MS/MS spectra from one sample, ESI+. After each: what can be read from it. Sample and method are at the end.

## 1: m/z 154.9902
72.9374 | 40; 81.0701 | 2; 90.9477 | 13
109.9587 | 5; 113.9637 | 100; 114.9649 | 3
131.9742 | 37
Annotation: Reads as inorganic or metal-containing ion. tR 74 s.

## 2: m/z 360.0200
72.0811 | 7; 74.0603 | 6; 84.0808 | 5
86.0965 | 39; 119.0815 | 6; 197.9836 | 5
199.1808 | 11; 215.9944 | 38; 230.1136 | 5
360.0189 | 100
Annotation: Small ions: 86.0965 C5H12N+, 84.0808 C5H10N+, 74.0603 C3H8NO+, 72.0811 C4H10N+. Often a marker: 86.0965 (leucine or isoleucine immonium); isomers are possible. tR 75 s.

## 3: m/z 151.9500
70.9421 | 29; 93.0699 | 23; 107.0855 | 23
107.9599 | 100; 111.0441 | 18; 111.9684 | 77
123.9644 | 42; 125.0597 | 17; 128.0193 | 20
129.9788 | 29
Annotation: Neutral losses: CO2 to 107.9599. tR 75 s.

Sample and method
Sample origin: Rattus norvegicus
Instrument: Q Exactive
Study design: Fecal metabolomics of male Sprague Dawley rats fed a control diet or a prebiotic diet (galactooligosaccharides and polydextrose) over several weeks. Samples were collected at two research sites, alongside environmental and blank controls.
Material: feces
Dataset: ONR RatStudy
Accession: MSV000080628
